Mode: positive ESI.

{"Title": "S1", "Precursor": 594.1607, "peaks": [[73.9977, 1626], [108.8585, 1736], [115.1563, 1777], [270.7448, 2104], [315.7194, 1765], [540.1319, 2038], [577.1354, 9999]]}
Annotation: Best ion formula, uncertain: C30H28NO12+. A better scan would help confirm this. tR 1313 s. CE 23.

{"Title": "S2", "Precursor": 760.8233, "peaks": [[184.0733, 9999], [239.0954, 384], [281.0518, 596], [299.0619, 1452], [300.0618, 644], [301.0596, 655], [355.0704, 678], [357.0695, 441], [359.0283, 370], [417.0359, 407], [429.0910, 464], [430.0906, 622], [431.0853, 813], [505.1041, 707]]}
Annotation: Likely salt cluster ion: C10H10O20ClNa12+. A better scan would help confirm this. (p = 0.84) The spectrum may be mixed. tR 1317 s. CE 23.

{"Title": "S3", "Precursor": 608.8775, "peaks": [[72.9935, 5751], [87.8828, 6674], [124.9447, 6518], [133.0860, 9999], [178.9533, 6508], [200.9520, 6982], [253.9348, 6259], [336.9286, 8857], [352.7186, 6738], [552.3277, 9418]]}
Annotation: Likely inorganic or metal-containing ion. (p = 0.65). tR 1320 s. CE 23.

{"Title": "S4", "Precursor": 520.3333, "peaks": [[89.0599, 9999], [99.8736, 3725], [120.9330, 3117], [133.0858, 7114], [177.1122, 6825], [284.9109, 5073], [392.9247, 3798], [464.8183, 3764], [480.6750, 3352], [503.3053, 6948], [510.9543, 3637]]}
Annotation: [M+NH4]+ of C22H46O12, probably undecaethylene glycol, OCCOCCOCCOCCOCCOCCOCCOCCOCCOCCOCCO. (p = 0.82) The spectrum may be mixed. tR 1312 s. CE 23.
Peak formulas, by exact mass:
- 503.3053: C22H47O12+ loss of NH3
- 177.1122: C8H17O4+
- 133.0858: C6H13O3+
- 89.0599: C4H9O2+
Structure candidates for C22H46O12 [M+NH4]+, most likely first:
- undecaethylene glycol, OCCOCCOCCOCCOCCOCCOCCOCCOCCOCCOCCO, p=82%
- something else, p=18%

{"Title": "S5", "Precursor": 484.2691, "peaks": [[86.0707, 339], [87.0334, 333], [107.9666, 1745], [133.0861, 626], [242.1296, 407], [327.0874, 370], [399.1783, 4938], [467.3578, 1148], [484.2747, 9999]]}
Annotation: Tentative formulas, best first: C20H42N3O8S+ 0.29. tR 1272 s. CE 23.

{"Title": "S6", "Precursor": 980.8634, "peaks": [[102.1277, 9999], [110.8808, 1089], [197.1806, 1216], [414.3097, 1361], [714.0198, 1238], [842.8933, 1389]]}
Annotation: Best ion formula, uncertain: C63H114NO6+. (p = 0.63). tR 1309 s. CE 23.

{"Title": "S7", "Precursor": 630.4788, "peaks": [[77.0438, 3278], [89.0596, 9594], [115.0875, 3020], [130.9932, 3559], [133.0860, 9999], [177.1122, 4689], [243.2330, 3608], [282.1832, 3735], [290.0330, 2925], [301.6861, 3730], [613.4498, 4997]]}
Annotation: C31H68NO11+; most likely C31H64O11 as [M+NH4]+. No structure assigned. (p = 0.74). tR 1229 s. CE 23.
Peak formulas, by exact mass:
- 282.1832: C16H26O4+•
- 177.1122: C8H17O4+
- 133.0860: C6H13O3+
- 89.0596: C4H9O2+
Structure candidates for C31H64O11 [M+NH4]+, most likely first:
- CCCCCCCCCCCOCCOCCOCCOCCOCCOCCOCCOCCOCCOCCO, p=12%
- something else, p=88%

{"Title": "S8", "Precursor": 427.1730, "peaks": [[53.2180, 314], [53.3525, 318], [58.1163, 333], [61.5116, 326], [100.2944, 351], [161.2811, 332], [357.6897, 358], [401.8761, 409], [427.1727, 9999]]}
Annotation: Best ion formula, uncertain: C22H28NaO7+. This ion alone may not settle the call. tR 1328 s. CE 23.

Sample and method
Source: Homo sapiens
MS platform: Thermo Orbitrap Exploris 240
Preparation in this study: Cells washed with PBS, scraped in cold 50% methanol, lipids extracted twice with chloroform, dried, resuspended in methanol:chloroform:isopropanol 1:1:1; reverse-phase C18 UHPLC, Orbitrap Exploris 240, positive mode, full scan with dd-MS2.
This injection: treatment: HCMV infection (TB40/E-GFP); time: 24 hours post infection; material: cultured fibroblast cells; strain: HFF-hTERT fibroblasts; chromatography: Reversed phase; Phenomenex Kinetex C18 (100 x 2.1mm,2.6um)
Dataset: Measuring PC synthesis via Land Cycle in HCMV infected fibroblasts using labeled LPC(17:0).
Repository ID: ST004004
